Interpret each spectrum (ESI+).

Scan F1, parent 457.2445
very strong (over 50%)	261.123 [C14H17N2O3+]
strong (15 to 50%)	197.128 [C10H17N2O2+]
medium (4 to 15%)	136.075 [C8H10NO+] 154.073 155.081 [C7H11N2O2+] 169.133 [C9H17N2O+] 198.131 262.126
Result: [M+H]+ of C24H32N4O5; a weak lead is Mabetailiamide, CC(C)C1NC(=O)C2CCCN2C(=O)C(Cc2ccc(O)cc2)NC(=O)C2CCCN2C1=O or something close to it. It comes off at 1.4 min.
Structure candidates for C24H32N4O5 [M+H]+, most likely first: 0.60 Mabetailiamide, CC(C)C1NC(=O)C2CCCN2C(=O)C(Cc2ccc(O)cc2)NC(=O)C2CCCN2C1=O | 0.40 none of these

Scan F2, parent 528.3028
very strong (over 50%)	265.154 [C14H21N2O3+] 341.219 [C18H31NO5+•]
strong (15 to 50%)	120.082 166.087 183.149 [C10H19N2O+] 211.145 217.118 [C9H17N2O4+] 244.163 266.158 312.192 [C17H28O5+•] 318.164 525.337 528.303 [precursor]
medium (4 to 15%)	86.097 [C5H12N+] 147.113 157.135 262.130 267.136 313.191 342.221 357.172 526.347
Result: Ion C24H42N5O8+, likely [M+H]+ of C24H41N5O8; structure open. Likely class: Polypeptides. This scan alone may not settle the call. It comes off at 1.4 min.

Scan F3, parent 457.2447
very strong (over 50%)	197.128 [C10H17N2O2+] 261.123 [C14H17N2O3+]
strong (15 to 50%)	136.075 [C8H10NO+]
medium (4 to 15%)	107.048 [C7H7O+] 154.072 155.081 [C7H11N2O2+] 198.132 262.127
Result: [M+H]+ of C24H32N4O5; a weak lead is Mabetailiamide, CC(C)C1NC(=O)C2CCCN2C(=O)C(Cc2ccc(O)cc2)NC(=O)C2CCCN2C1=O or something close to it. Likely class: Carboxylic acids and derivatives. It comes off at 1.4 min.
Structure candidates for C24H32N4O5 [M+H]+, most likely first: 0.60 Mabetailiamide, CC(C)C1NC(=O)C2CCCN2C(=O)C(Cc2ccc(O)cc2)NC(=O)C2CCCN2C1=O | 0.40 none of these

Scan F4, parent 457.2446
very strong (over 50%)	197.128 [C10H17N2O2+] 261.123 [C14H17N2O3+]
strong (15 to 50%)	136.074 [C8H10NO+]
medium (4 to 15%)	107.049 [C7H7O+] 154.073 155.081 [C7H11N2O2+] 198.133 262.125 360.686
Result: [M+H]+ of C24H32N4O5; a weak lead is Mabetailiamide, CC(C)C1NC(=O)C2CCCN2C(=O)C(Cc2ccc(O)cc2)NC(=O)C2CCCN2C1=O or something close to it. It comes off at 1.4 min.
Structure candidates for C24H32N4O5 [M+H]+, most likely first: 0.60 Mabetailiamide, CC(C)C1NC(=O)C2CCCN2C(=O)C(Cc2ccc(O)cc2)NC(=O)C2CCCN2C1=O | 0.40 none of these

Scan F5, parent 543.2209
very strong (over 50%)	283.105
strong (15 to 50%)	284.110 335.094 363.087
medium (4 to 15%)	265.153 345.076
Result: Composition C28H32N4NaO6+; not identified further. It comes off at 1.5 min.

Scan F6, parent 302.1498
very strong (over 50%)	302.150 [precursor]
strong (15 to 50%)	86.096 [C5H12N+] 157.133 188.070 [C11H10NO2+] 205.097 [C11H13N2O2+]
medium (4 to 15%)	185.127
weak (up to 4%)	118.086 [C5H12NO2+] 125.071 [C6H9N2O+] 130.063 144.079 146.060 [C9H8NO+] 158.135 159.091 [C10H11N2+] 170.061 186.135 189.083 206.100 231.170 256.140 261.123 [C14H17N2O3+] 284.103 284.137
Result: Composition C16H20N3O3+; not identified further. Likely class: Carboxylic acids and derivatives. It comes off at 1.5 min.

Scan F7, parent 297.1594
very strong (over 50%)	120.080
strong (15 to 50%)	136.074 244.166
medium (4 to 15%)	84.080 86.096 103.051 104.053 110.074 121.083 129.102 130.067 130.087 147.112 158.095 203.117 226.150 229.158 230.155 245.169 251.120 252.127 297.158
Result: Small ions: 147.112 C6H15N2O2+, 129.102 C6H13N2O+, 84.080 C5H10N+. It comes off at 1.5 min.

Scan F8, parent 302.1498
very strong (over 50%)	302.150 [precursor]
strong (15 to 50%)	157.133 188.070 [C11H10NO2+] 205.096 [C11H13N2O2+]
medium (4 to 15%)	86.096 [C5H12N+] 185.128
weak (up to 4%)	116.070 [C5H10NO2+] 118.086 [C5H12NO2+] 120.080 125.069 129.100 130.064 [C9H8N+] 132.080 [C9H10N+] 146.060 [C9H8NO+] 158.133 159.090 189.075 206.100 231.174 256.146 261.122 [C14H17N2O3+] 284.146
Result: [M+H]+ of C16H19N3O3; a weak lead is prolyltryptophan, O=C(O)C(Cc1c[nH]c2ccccc12)NC(=O)C1CCCN1 or something close to it. Likely class: Carboxylic acids and derivatives. It comes off at 1.5 min.
Structure candidates for C16H19N3O3 [M+H]+, most likely first: 0.41 prolyltryptophan, O=C(O)C(Cc1c[nH]c2ccccc12)NC(=O)C1CCCN1 | 0.59 none of these

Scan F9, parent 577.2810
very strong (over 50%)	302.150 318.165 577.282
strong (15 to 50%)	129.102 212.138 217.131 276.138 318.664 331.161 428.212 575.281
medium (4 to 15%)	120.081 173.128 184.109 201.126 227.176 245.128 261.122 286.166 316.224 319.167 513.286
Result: Small ions: 173.128 C8H17N2O2+, 129.102 C6H13N2O+. It comes off at 1.4 min.

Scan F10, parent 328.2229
very strong (over 50%)	116.070 [C5H10NO2+] 185.165 [C10H21N2O+]
strong (15 to 50%)	86.096 [C5H12N+] 213.159 [C11H21N2O2+]
medium (4 to 15%)	117.073 186.168 214.162 229.154 [C11H21N2O3+]
Result: [M+H]+ of C16H29N3O4; a weak lead is Ile-Val-Pro, CCC(C)C(N)C(=O)NC(C(=O)N1CCCC1C(=O)O)C(C)C or something close to it. Likely class: Carboxylic acids and derivatives. It comes off at 1.5 min.
Structure candidates for C16H29N3O4 [M+H]+, most likely first: 0.29 Val-Leu-Pro, CC(C)CC(NC(=O)C(N)C(C)C)C(=O)N1CCCC1C(=O)O | 0.14 Val-Ile-Pro, CCC(C)C(NC(=O)C(N)C(C)C)C(=O)N1CCCC1C(=O)O | 0.06 Ile-Val-Pro, CCC(C)C(N)C(=O)NC(C(=O)N1CCCC1C(=O)O)C(C)C | 0.05 Leu-Val-Pro, CC(C)CC(N)C(=O)NC(C(=O)N1CCCC1C(=O)O)C(C)C | 0.46 none of these

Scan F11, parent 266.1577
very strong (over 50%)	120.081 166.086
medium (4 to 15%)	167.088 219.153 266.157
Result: Ion formula probably C14H21N2O3+. The selected precursor is its M+1 isotope peak. It comes off at 1.5 min.

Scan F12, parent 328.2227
very strong (over 50%)	86.096 [C5H12N+] 116.070 [C5H10NO2+] 185.164 [C10H21N2O+]
strong (15 to 50%)	213.159 [C11H21N2O2+]
medium (4 to 15%)	87.098 117.070 [C9H9+] 186.169 214.165 229.156
Result: [M+H]+ of C16H29N3O4; a weak lead is Leu-Val-Pro, CC(C)CC(N)C(=O)NC(C(=O)N1CCCC1C(=O)O)C(C)C or something close to it. Likely class: Carboxylic acids and derivatives. It comes off at 1.5 min.
Structure candidates for C16H29N3O4 [M+H]+, most likely first: 0.10 Ile-Val-Pro, CCC(C)C(N)C(=O)NC(C(=O)N1CCCC1C(=O)O)C(C)C | 0.08 Val-Ile-Pro, CCC(C)C(NC(=O)C(N)C(C)C)C(=O)N1CCCC1C(=O)O | 0.06 Leu-Val-Pro, CC(C)CC(N)C(=O)NC(C(=O)N1CCCC1C(=O)O)C(C)C | 0.04 Val-Leu-Pro, CC(C)CC(NC(=O)C(N)C(C)C)C(=O)N1CCCC1C(=O)O | 0.72 none of these

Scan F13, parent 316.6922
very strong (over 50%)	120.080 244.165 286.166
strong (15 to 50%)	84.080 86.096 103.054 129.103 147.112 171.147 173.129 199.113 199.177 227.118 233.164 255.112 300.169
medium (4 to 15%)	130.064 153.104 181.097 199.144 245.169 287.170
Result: Small ions: 103.054 C8H7+, 86.096 C5H12N+. Possible markers: 86.096 (leucine or isoleucine immonium). It comes off at 1.4 min.

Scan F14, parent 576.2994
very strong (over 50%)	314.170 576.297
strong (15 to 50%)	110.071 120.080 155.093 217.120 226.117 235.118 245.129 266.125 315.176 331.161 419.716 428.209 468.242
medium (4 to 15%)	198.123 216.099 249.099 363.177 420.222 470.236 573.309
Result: Small ions: 110.071 C5H8N3+. Possible markers: 110.071 (histidine immonium). It comes off at 1.6 min.

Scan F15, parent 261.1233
very strong (over 50%)	261.123 [precursor]
strong (15 to 50%)	107.048 [C7H7O+] 120.081 136.075 [C8H10NO+]
medium (4 to 15%)	86.097 [C5H12N+] 98.059 [C5H8NO+] 116.070 [C5H10NO2+] 154.073 [C7H10N2O2+•] 155.079 157.135 244.165
weak (up to 4%)	84.080 [C5H10N+] 91.054 [C7H7+] 108.051 113.071 [C5H9N2O+] 119.050 126.054 [C6H8NO2+] 129.102 [C6H13N2O+] 147.041 147.113 171.114 219.112 [C12H15N2O2+]
Result: Likely cyclo(tyrosyl-prolyl), O=C1NC(Cc2ccc(O)cc2)C(=O)N2CCCC12 or a close isomer (C14H16N2O3, [M+H]+). Likely class: Carboxylic acids and derivatives. It comes off at 1.5 min.
Structure candidates for C14H16N2O3 [M+H]+, most likely first: 0.86 cyclo(tyrosyl-prolyl), O=C1NC(Cc2ccc(O)cc2)C(=O)N2CCCC12 | 0.07 O=C1NC2CCCN(C2=O)C1Cc1ccc(O)cc1 | 0.07 none of these

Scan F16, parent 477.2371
very strong (over 50%)	229.154 [C11H21N2O3+]
strong (15 to 50%)	151.062 [C8H9NO2+•] 214.053 [C9H12NO3S+] 249.090
medium (4 to 15%)	101.071 [C4H9N2O+] 144.081 [C10H10N+] 150.054 [C8H8NO2+] 157.096 [C7H13N2O2+] 168.066 [C8H10NO3+] 230.113 [C9H16N3O4+] 230.157 413.237 [C19H33N4O6+] 477.237 [precursor]
Result: Ion C20H37N4O7S+, likely [M+H]+ of C20H36N4O7S; structure open. Likely class: Polypeptides. It comes off at 1.4 min.
Structure candidates for C20H36N4O7S [M+H]+, most likely first: 0.08 CCC(C)C(NC(=O)C1CCCN1C(=O)C(CCS(C)=O)NC(=O)C(N)C(C)O)C(=O)O (in silico) | 0.03 CC(C)CC(NC(=O)C1CCCN1C(=O)C(CCS(C)=O)NC(=O)C(N)C(C)O)C(=O)O (in silico) | 0.89 none of these

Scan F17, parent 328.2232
very strong (over 50%)	86.096 [C5H12N+] 116.070 [C5H10NO2+] 185.164 [C10H21N2O+]
strong (15 to 50%)	186.169 213.160 [C11H21N2O2+]
medium (4 to 15%)	117.074 214.164 229.155
Result: [M+H]+ of C16H29N3O4; a weak lead is Leu-Val-Pro, CC(C)CC(N)C(=O)NC(C(=O)N1CCCC1C(=O)O)C(C)C or something close to it. It comes off at 1.5 min.
Structure candidates for C16H29N3O4 [M+H]+, most likely first: 0.10 Ile-Val-Pro, CCC(C)C(N)C(=O)NC(C(=O)N1CCCC1C(=O)O)C(C)C | 0.08 Val-Ile-Pro, CCC(C)C(NC(=O)C(N)C(C)C)C(=O)N1CCCC1C(=O)O | 0.06 Leu-Val-Pro, CC(C)CC(N)C(=O)NC(C(=O)N1CCCC1C(=O)O)C(C)C | 0.04 Val-Leu-Pro, CC(C)CC(NC(=O)C(N)C(C)C)C(=O)N1CCCC1C(=O)O | 0.72 none of these

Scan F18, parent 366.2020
very strong (over 50%)	120.080 233.164 [C14H21N2O+]
strong (15 to 50%)	86.096 [C5H12N+] 261.161
medium (4 to 15%)	84.960 121.083 194.084 219.149 [C13H19N2O+] 234.156 262.159 289.109 299.092 317.101 364.194
Result: Ion C18H28N3O5+, likely [M+H]+ of C18H27N3O5; structure open. It comes off at 1.5 min.
Structure candidates for C18H27N3O5 [M+H]+, most likely first: 0.19 Phe-Ile-Ser, CCC(C)C(NC(=O)C(N)Cc1ccccc1)C(=O)NC(CO)C(=O)O | 0.18 Phe-Leu-Ser, CC(C)CC(NC(=O)C(N)Cc1ccccc1)C(=O)NC(CO)C(=O)O | 0.15 Leu-Phe-Ser, CC(C)CC(N)C(=O)NC(Cc1ccccc1)C(=O)NC(CO)C(=O)O | 0.06 Ile-Phe-Ser, CCC(C)C(N)C(=O)NC(Cc1ccccc1)C(=O)NC(CO)C(=O)O | 0.42 none of these

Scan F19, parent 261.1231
very strong (over 50%)	261.124 [precursor]
strong (15 to 50%)	86.096 [C5H12N+] 107.048 [C7H7O+] 116.069 [C5H10NO2+] 120.080 136.075 [C8H10NO+] 244.167
medium (4 to 15%)	84.081 [C5H10N+] 98.059 [C5H8NO+] 113.070 [C5H9N2O+] 137.079 147.112 154.073 [C7H10N2O2+•] 155.081 [C7H11N2O2+] 157.136 233.129
weak (up to 4%)	121.063 129.099 130.086 [C6H12NO2+] 153.067 158.134 219.111
Result: Likely cyclo(tyrosyl-prolyl), O=C1NC(Cc2ccc(O)cc2)C(=O)N2CCCC12 or a close isomer (C14H16N2O3, [M+H]+). Likely class: Carboxylic acids and derivatives. It comes off at 1.5 min.
Structure candidates for C14H16N2O3 [M+H]+, most likely first: 0.86 cyclo(tyrosyl-prolyl), O=C1NC(Cc2ccc(O)cc2)C(=O)N2CCCC12 | 0.07 O=C1NC2CCCN(C2=O)C1Cc1ccc(O)cc1 | 0.07 none of these

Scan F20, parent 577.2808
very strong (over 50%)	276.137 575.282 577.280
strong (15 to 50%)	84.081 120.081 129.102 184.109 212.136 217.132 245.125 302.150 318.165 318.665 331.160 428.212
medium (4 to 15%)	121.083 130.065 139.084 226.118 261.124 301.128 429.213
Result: Small ions: 129.102 C6H13N2O+. It comes off at 1.5 min.

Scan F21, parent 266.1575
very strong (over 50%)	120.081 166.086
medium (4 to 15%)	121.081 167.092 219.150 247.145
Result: Ion C14H21N2O3+, likely [M+H]+ of C14H20N2O3; structure open. The selected precursor is its M+1 isotope peak. It comes off at 1.5 min.

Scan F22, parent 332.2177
very strong (over 50%)	187.143 [C9H19N2O2+]
strong (15 to 50%)	86.096 [C5H12N+] 215.138 [C10H19N2O3+]
medium (4 to 15%)	101.070 [C4H9N2O+] 110.072 120.084 132.078 142.121 [C8H16NO+] 187.104 188.073 188.148 216.112 [C12H14N3O+] 270.124 316.130
Result: Ion C15H30N3O5+, likely [M+H]+ of C15H29N3O5; structure open. Likely class: Carboxylic acids and derivatives. It comes off at 1.4 min.

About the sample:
Study organism: Homo sapiens
MS platform: maXis
Study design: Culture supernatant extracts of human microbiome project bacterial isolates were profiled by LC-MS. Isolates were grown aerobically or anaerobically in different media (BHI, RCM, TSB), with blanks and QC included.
This injection: extract: SPE, 100% methanol elution; strain: Peptostreptococcaceae sp. AS15; medium: tryptic soy broth; method: C18 reverse phase, positive ESI, maXis Impact HD; material: culture supernatant; setting: anaerobic
Data set: HMP cultures full set
Repository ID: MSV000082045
